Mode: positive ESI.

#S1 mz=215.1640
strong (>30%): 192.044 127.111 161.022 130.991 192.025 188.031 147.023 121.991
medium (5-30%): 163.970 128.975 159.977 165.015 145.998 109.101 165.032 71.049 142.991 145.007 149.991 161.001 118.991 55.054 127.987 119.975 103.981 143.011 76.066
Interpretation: Tentative composition C12H23O3+. Much of the strong signal is not assigned to this ion. The spectrum may be mixed. It comes off at 1177 s. CE 40.

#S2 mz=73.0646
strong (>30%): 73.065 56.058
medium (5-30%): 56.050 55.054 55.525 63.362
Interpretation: Ion formula C4H9O+; adduct and structure open. May be an in-source fragment. It comes off at 1175 s. CE 40.

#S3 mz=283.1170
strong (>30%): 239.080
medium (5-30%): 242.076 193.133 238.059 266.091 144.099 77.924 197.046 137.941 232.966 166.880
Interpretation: Losses from the precursor: NH3 to 266.091, C2H7N to 238.059. It comes off at 1176 s. CE 40.

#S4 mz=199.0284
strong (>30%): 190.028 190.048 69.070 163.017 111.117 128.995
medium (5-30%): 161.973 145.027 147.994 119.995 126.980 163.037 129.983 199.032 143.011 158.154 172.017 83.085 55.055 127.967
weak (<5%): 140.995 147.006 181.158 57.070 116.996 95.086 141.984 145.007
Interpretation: Low-mass fragments fit 55.055 C4H7+. The spectrum may be mixed. It comes off at 1175 s. CE 40.

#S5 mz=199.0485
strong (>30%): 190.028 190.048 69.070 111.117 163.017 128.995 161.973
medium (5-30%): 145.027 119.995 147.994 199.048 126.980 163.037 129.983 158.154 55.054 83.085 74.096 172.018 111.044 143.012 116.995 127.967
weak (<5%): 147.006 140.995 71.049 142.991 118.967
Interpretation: Unknown. The spectrum may be mixed. It comes off at 1178 s. CE 40.

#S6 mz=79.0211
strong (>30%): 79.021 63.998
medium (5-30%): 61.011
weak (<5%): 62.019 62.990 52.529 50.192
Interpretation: [M+H]+ of C2H6OS; best candidate, uncertain: Dimethyl sulfoxide, C[S+](C)[O-]. It comes off at 1180 s. CE 40.
Peak formulas, by exact mass: 61.011 C2H5S+ (H2O lost) | 62.990 CH3OS+ (CH4 lost) | 79.021 precursor
Chance of each structure for C2H6OS [M+H]+: Dimethyl sulfoxide, C[S+](C)[O-] 0.65 | something else 0.35

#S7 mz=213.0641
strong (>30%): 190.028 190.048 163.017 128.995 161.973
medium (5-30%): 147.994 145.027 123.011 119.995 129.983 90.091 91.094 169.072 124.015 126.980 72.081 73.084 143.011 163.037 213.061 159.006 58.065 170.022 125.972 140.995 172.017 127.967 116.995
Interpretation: Low-mass fragments fit 90.091 C4H12NO+, 72.081 C4H10N+, 58.065 C3H8N+. The spectrum may be mixed. It comes off at 1174 s. CE 40.

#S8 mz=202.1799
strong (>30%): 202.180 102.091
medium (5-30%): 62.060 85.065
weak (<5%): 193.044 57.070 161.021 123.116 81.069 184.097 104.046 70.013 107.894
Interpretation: [M+H]+ of C11H23NO2; a weak lead is 4-Hydroxy-1-(2-hydroxyethyl)-2,2,6,6-tetramethylpiperidine, CC1(C)CC(O)CC(C)(C)N1CCO or something close to it. Likely class: Piperidines. It comes off at 1177 s. CE 40.
Peak formulas, by exact mass: 57.070 C4H9+ | 62.060 C2H8NO+ | 81.069 C6H9+ | 85.065 C5H9O+ | 102.091 C5H12NO+ | 123.116 C9H15+ (C2H9NO2 lost) | 202.180 precursor
Chance of each structure for C11H23NO2 [M+H]+: 4-Hydroxy-1-(2-hydroxyethyl)-2,2,6,6-tetramethylpiperidine, CC1(C)CC(O)CC(C)(C)N1CCO 0.38 | 1-(2-hydroxyethyl)-2,2,5,6-tetramethylpiperidin-4-ol, CC1C(O)CC(C)(C)N(CCO)C1C 0.04 | 1-(2-hydroxyethyl)-2,2,5,5-tetramethylpiperidin-4-ol, CC1(C)CN(CCO)C(C)(C)CC1O 0.04 | something else 0.54

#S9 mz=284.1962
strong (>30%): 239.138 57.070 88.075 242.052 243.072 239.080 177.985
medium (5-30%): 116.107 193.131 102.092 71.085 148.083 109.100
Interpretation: Tentative composition C14H26N3O3+. The call may need more than this one scan. It comes off at 1179 s. CE 40.
Peak formulas, by exact mass: 57.070 C4H9+ | 71.085 C5H11+ | 88.075 C4H10NO+ | 102.092 C5H12NO+ | 109.100 C8H13+ | 116.107 C6H14NO+ | 239.138 C12H19N2O3+ (C2H7N lost)

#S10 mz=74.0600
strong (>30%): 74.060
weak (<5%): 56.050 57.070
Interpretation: Ion C3H8NO+, likely [M+H]+ of C3H7NO; structure open. The spectrum may be mixed. It comes off at 1177 s. CE 40.
Peak formulas, by exact mass: 56.050 C3H6N+ (H2O lost) | 74.060 precursor
Chance of each structure for C3H7NO [M+H]+: Aminoacetone, CC(=O)CN 0.30 | something else 0.70

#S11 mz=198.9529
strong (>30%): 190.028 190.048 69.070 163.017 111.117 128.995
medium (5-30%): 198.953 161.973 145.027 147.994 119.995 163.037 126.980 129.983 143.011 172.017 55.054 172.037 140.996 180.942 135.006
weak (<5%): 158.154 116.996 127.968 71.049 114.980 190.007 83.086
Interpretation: Ion formula CH6NaO6P2+; adduct and structure open. This scan alone may not settle the call. Much of the strong signal is not assigned to this ion. The spectrum may be mixed. It comes off at 1176 s. CE 40.

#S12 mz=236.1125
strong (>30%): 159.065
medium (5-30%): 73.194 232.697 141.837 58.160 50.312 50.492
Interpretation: [M+NH4]+ of C9H14O6; a weak lead is triacetin, CC(=O)OCC(COC(C)=O)OC(C)=O or something close to it. This scan alone may not settle the call. It comes off at 1178 s. CE 40.
Peak formulas, by exact mass: 159.065 C7H11O4+ (C2H7NO2 lost)
Chance of each structure for C9H14O6 [M+NH4]+: triacetin, CC(=O)OCC(COC(C)=O)OC(C)=O 0.48 | something else 0.52

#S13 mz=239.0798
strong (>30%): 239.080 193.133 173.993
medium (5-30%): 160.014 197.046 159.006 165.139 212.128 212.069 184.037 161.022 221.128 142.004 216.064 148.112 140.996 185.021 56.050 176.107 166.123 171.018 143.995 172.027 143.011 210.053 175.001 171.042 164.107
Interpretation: Low-mass fragments fit 164.107 C10H14NO+, 56.050 C3H6N+. The spectrum may be mixed. It comes off at 1178 s. CE 40.

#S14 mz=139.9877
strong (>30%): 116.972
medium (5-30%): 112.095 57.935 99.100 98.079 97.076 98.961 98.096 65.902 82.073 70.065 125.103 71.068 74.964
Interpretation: Unknown. The spectrum may be mixed. It comes off at 1178 s. CE 40.

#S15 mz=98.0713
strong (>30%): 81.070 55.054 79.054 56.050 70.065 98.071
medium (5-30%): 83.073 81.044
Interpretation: Ion C4H8N3+, likely [M+H]+ of C4H7N3; structure open. The spectrum may be mixed. It comes off at 1182 s. CE 40.

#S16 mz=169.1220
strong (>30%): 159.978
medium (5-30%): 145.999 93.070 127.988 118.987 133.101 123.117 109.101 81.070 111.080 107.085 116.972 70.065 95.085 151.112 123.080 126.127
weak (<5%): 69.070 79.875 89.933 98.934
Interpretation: Ion C10H17O2+, likely [M+H]+ of C10H16O2; structure open. Much of the strong signal is not assigned to this ion. The spectrum may be mixed. It comes off at 1175 s. CE 40.

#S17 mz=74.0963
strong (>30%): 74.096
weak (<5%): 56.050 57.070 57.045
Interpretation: Ion formula C4H12N+; adduct and structure open. It comes off at 1177 s. CE 40.

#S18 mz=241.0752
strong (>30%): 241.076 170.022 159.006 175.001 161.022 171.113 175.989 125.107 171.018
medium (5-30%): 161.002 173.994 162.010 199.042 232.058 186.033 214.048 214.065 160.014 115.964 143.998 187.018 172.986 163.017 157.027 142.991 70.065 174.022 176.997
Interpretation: Low-mass fragments fit 125.107 C7H13N2+, 70.065 C4H8N+. The spectrum may be mixed. It comes off at 1180 s. CE 40.

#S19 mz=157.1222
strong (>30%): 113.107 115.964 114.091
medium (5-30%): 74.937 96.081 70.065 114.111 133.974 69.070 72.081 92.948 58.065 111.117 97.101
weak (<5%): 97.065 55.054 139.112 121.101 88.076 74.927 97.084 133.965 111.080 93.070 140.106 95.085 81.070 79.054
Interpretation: Low-mass fragments fit 114.091 C6H12NO+, 113.107 C6H13N2+, 111.117 C8H15+, 97.101 C7H13+, 96.081 C6H10N+, 69.070 C5H9+. The spectrum may be mixed. It comes off at 1177 s. CE 40.

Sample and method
Acquired on: Thermo Q Exactive HF-X Orbitrap
Method: data-dependent MS/MS, positive mode
Run type: pooled QC
Sample: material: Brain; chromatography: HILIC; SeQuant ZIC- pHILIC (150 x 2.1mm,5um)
Title: Balancing brain metabolic states during sickness and recovery sleep
